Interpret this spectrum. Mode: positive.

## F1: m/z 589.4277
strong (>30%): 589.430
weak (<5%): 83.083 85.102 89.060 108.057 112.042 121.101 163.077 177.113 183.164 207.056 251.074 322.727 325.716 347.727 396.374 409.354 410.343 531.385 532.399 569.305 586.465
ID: Low-mass fragments fit 121.101 C9H13+, 89.060 C4H9O2+. No formula scored well. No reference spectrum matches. Retention time: 6.3 min.

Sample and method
Source: Homo sapiens
Acquired on: maXis
Extract: 90% EtOH
Treatment: antibiotic use within <6 months
Clinical group: vaginal birth
Material: stool
Project: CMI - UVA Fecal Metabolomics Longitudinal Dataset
Keywords: CMI, GNPS, Fecal, Metabolomics
